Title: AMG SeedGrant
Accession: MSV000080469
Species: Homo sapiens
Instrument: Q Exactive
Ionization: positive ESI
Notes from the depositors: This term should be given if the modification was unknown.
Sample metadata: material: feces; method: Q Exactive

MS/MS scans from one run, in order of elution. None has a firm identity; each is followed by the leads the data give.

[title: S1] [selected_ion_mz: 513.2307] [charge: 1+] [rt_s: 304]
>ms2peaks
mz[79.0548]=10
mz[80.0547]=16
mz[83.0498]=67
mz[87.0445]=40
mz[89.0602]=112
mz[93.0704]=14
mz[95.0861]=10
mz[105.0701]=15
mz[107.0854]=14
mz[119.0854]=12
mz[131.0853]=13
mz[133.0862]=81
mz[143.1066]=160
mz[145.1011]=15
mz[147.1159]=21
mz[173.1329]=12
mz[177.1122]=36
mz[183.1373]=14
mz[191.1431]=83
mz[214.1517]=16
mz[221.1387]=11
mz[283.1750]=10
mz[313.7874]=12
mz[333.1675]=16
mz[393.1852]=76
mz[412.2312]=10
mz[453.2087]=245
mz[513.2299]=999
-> By mass alone: 173.1329 C13H17+, 145.1011 C11H13+, 143.1066 C8H15O2+, 131.0853 C10H11+, 107.0854 C8H11+, 105.0701 C8H9+, 93.0704 C7H9+, 89.0602 C4H9O2+, 87.0445 C4H7O2+, 83.0498 C5H7O+. Often a marker: 89.0602 (polyethylene glycol unit); isomers are possible.

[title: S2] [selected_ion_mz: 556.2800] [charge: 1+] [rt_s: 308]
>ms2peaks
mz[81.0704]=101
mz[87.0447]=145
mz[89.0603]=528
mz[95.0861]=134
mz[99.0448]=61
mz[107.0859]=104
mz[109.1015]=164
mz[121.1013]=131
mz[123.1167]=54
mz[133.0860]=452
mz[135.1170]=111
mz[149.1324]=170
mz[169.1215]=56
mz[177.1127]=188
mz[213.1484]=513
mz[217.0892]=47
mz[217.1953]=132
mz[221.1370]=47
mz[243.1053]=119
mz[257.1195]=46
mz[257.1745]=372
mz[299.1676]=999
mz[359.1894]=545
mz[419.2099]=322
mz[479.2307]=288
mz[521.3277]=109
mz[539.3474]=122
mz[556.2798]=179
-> By mass alone: 149.1324 C11H17+, 135.1170 C10H15+, 123.1167 C9H15+, 121.1013 C9H13+, 109.1015 C8H13+, 107.0859 C8H11+, 99.0448 C5H7O2+, 95.0861 C7H11+, 89.0603 C4H9O2+, 87.0447 C4H7O2+, 81.0704 C6H9+. Often a marker: 89.0603 (polyethylene glycol unit); isomers are possible.

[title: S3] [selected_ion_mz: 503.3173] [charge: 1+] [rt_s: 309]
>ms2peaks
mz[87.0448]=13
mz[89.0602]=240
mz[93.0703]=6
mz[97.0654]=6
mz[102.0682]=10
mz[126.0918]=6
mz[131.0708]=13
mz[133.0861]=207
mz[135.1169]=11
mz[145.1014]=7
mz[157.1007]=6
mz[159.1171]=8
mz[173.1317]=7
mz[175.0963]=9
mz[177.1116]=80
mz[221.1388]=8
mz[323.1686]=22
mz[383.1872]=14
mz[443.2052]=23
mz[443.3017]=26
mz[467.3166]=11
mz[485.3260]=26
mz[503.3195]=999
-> By mass alone: 131.0708 C6H11O3+, 89.0602 C4H9O2+, 87.0448 C4H7O2+. Often a marker: 89.0602 (polyethylene glycol unit); isomers are possible.

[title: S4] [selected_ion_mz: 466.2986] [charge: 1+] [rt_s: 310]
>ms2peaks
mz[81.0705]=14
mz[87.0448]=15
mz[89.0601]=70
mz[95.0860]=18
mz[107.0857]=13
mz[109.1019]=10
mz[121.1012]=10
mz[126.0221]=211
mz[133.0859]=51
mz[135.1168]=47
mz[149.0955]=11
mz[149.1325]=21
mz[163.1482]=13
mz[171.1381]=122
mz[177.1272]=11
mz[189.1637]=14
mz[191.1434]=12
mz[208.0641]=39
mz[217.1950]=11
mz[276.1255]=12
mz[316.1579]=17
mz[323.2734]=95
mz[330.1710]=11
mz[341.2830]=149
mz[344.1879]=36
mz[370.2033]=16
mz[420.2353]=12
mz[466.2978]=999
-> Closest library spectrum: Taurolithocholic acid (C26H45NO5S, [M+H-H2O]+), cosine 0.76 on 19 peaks; too weak to name it. By mass alone: 171.1381 C10H19O2+, 163.1482 C12H19+, 149.1325 C11H17+, 135.1168 C10H15+, 107.0857 C8H11+, 95.0860 C7H11+, 89.0601 C4H9O2+, 87.0448 C4H7O2+, 81.0705 C6H9+. Often a marker: 89.0601 (polyethylene glycol unit); isomers are possible.

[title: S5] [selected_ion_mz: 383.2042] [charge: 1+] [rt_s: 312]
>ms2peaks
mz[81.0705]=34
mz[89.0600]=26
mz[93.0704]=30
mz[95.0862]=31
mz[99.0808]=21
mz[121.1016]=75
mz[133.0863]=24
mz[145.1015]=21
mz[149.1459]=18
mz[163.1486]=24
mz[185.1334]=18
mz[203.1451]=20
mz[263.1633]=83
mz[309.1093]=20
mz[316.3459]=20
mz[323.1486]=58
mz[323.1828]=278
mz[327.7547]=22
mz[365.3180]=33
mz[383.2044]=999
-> By mass alone: 163.1486 C12H19+, 145.1015 C11H13+, 121.1016 C9H13+, 99.0808 C6H11O+, 95.0862 C7H11+, 93.0704 C7H9+, 89.0600 C4H9O2+, 81.0705 C6H9+.

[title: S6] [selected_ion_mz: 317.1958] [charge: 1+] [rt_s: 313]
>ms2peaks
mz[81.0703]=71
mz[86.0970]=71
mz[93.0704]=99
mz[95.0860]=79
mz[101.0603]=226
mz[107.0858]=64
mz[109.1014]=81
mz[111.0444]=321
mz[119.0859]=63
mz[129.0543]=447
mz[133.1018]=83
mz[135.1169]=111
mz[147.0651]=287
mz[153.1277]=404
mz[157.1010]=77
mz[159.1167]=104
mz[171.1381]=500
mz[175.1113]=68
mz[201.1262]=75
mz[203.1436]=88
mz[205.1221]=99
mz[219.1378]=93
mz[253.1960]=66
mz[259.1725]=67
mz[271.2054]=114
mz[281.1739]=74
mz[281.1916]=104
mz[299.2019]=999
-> By mass alone: 171.1381 C10H19O2+, 153.1277 C10H17O+, 135.1169 C10H15+, 111.0444 C6H7O2+, 109.1014 C8H13+, 107.0858 C8H11+, 101.0603 C5H9O2+, 95.0860 C7H11+, 93.0704 C7H9+, 86.0970 C5H12N+, 81.0703 C6H9+.

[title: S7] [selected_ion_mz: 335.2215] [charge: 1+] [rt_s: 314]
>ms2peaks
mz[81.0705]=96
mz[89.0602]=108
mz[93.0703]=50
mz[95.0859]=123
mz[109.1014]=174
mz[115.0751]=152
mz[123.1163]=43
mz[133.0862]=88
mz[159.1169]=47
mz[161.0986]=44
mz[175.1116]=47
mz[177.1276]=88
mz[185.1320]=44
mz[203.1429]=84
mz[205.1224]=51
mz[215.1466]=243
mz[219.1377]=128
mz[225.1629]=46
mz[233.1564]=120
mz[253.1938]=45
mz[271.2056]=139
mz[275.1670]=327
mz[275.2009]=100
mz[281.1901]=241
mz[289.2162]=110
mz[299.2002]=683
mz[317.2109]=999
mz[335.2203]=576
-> By mass alone: 109.1014 C8H13+, 95.0859 C7H11+, 89.0602 C4H9O2+, 81.0705 C6H9+.

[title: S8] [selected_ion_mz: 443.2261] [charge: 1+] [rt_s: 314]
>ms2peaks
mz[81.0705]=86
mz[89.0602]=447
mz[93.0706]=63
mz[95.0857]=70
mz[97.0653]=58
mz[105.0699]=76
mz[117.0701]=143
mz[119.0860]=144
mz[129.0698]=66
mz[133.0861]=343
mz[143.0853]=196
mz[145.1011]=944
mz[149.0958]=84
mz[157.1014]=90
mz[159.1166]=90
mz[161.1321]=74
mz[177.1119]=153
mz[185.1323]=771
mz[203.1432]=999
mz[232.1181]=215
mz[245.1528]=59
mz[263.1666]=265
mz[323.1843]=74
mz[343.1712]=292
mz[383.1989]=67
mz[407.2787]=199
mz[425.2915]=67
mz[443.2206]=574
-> By mass alone: 161.1321 C12H17+, 159.1166 C12H15+, 157.1014 C12H13+, 145.1011 C11H13+, 143.0853 C11H11+, 129.0698 C10H9+, 119.0860 C9H11+, 117.0701 C9H9+, 105.0699 C8H9+, 97.0653 C6H9O+, 95.0857 C7H11+, 93.0706 C7H9+, 89.0602 C4H9O2+, 81.0705 C6H9+. Often a marker: 89.0602 (polyethylene glycol unit); isomers are possible.

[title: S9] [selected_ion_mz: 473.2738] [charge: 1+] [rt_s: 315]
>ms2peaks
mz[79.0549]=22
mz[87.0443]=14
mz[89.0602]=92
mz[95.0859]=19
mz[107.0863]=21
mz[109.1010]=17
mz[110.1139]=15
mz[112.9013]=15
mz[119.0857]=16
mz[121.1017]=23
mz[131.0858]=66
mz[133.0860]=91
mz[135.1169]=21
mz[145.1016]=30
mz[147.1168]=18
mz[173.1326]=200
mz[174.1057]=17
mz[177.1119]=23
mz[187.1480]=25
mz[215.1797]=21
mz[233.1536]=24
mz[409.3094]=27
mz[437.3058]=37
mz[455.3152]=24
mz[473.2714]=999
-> By mass alone: 173.1326 C13H17+, 147.1168 C11H15+, 145.1016 C11H13+, 135.1169 C10H15+, 131.0858 C10H11+, 121.1017 C9H13+, 119.0857 C9H11+, 109.1010 C8H13+, 107.0863 C8H11+, 95.0859 C7H11+, 89.0602 C4H9O2+, 87.0443 C4H7O2+, 79.0549 C6H7+. Often a marker: 89.0602 (polyethylene glycol unit); isomers are possible.

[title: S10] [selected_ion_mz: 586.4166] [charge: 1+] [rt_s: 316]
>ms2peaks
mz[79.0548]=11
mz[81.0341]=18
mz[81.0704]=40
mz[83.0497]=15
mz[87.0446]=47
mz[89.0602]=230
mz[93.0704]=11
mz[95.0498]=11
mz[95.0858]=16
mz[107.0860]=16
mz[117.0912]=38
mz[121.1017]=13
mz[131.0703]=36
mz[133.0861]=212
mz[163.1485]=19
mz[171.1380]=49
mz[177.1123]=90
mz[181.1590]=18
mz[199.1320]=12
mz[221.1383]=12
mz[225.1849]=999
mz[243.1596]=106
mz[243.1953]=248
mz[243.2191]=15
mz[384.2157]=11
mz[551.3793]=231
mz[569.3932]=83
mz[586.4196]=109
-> By mass alone: 89.0602 C4H9O2+. Often a marker: 89.0602 (polyethylene glycol unit); isomers are possible.

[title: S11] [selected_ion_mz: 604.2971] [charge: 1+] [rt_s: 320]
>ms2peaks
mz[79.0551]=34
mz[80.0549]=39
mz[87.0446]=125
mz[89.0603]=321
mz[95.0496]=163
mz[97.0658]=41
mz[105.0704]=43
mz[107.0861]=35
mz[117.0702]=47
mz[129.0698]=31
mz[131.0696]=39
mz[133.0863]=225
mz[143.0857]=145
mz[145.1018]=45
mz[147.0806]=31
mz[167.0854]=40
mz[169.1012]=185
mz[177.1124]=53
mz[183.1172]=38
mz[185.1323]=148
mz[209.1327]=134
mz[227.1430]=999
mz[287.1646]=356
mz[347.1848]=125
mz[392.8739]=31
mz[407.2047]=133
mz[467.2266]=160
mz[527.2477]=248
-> By mass alone: 169.1012 C13H13+, 143.0857 C11H11+, 95.0496 C6H7O+, 89.0603 C4H9O2+, 87.0446 C4H7O2+. Often a marker: 89.0603 (polyethylene glycol unit); isomers are possible.

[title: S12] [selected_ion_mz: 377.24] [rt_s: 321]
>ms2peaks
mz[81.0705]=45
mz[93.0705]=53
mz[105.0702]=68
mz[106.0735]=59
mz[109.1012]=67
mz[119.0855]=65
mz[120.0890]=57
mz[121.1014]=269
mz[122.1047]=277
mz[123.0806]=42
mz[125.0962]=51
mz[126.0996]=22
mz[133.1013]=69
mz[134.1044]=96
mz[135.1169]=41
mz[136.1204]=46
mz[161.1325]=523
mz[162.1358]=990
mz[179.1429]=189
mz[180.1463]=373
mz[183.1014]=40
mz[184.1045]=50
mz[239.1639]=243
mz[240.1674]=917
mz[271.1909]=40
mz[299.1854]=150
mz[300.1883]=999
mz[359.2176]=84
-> By mass alone: 161.1325 C12H17+, 125.0962 C8H13O+, 121.1014 C9H13+, 119.0855 C9H11+, 109.1012 C8H13+, 105.0702 C8H9+, 93.0705 C7H9+.

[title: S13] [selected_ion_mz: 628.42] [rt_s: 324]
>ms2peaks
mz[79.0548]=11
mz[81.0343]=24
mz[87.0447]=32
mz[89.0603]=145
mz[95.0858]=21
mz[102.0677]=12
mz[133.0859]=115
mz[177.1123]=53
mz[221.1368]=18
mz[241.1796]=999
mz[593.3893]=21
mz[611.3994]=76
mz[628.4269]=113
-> By mass alone: 89.0603 C4H9O2+.

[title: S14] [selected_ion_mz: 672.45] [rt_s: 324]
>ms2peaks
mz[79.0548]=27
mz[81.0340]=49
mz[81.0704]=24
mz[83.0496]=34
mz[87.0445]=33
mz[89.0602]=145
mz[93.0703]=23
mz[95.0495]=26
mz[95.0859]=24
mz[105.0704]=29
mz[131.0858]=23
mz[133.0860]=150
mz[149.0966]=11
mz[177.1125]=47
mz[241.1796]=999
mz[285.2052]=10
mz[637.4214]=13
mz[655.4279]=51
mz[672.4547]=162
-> By mass alone: 89.0602 C4H9O2+.

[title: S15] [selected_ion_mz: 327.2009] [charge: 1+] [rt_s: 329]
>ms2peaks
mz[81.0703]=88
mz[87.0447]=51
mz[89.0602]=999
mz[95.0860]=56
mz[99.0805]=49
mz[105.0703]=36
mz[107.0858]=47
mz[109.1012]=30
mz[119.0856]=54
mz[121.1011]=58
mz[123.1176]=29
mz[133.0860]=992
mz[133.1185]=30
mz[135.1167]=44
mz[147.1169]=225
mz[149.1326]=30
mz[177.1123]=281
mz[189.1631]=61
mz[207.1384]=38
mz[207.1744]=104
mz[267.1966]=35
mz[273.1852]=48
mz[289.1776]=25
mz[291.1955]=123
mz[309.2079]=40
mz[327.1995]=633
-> By mass alone: 147.1169 C11H15+, 121.1011 C9H13+, 119.0856 C9H11+, 95.0860 C7H11+, 89.0602 C4H9O2+, 87.0447 C4H7O2+, 81.0703 C6H9+. Often a marker: 89.0602 (polyethylene glycol unit); isomers are possible.

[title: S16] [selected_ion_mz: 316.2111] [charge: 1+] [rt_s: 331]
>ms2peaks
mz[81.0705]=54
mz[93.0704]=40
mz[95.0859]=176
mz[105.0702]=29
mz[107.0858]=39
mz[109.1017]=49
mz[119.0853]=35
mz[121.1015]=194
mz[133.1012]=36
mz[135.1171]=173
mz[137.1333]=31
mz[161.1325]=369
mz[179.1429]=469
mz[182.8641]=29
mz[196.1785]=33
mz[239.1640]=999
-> By mass alone: 161.1325 C12H17+, 135.1171 C10H15+, 121.1015 C9H13+, 95.0859 C7H11+, 81.0705 C6H9+.

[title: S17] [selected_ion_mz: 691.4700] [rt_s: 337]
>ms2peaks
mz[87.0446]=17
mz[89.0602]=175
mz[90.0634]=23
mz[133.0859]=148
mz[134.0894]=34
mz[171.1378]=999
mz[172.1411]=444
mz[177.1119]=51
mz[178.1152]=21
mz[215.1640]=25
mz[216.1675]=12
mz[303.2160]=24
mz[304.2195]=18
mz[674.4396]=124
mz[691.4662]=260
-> By mass alone: 89.0602 C4H9O2+. Often a marker: 89.0602 (polyethylene glycol unit); isomers are possible.

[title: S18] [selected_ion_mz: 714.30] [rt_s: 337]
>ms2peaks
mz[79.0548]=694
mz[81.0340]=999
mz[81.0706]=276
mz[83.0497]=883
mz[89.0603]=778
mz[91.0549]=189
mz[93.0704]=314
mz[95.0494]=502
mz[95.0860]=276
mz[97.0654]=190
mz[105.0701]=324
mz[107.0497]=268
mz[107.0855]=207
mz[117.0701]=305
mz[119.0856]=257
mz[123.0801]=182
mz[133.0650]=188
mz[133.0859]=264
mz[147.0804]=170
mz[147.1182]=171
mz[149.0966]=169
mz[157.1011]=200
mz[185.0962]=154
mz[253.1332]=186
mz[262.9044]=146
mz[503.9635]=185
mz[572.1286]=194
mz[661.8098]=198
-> By mass alone: 157.1011 C12H13+, 149.0966 C10H13O+, 119.0856 C9H11+, 117.0701 C9H9+, 107.0855 C8H11+, 107.0497 C7H7O+, 105.0701 C8H9+, 97.0654 C6H9O+, 95.0860 C7H11+, 95.0494 C6H7O+, 93.0704 C7H9+, 91.0549 C7H7+, 89.0603 C4H9O2+, 83.0497 C5H7O+, 81.0706 C6H9+, 81.0340 C5H5O+, 79.0548 C6H7+. Often a marker: 91.0549 (benzyl or tropylium), 89.0603 (polyethylene glycol unit); isomers are possible.

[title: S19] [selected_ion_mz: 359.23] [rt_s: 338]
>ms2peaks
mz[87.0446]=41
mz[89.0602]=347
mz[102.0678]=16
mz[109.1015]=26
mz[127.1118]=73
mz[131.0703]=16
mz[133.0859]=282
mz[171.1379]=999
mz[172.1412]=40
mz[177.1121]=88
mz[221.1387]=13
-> By mass alone: 127.1118 C8H15O+, 89.0602 C4H9O2+. Often a marker: 89.0602 (polyethylene glycol unit); isomers are possible.
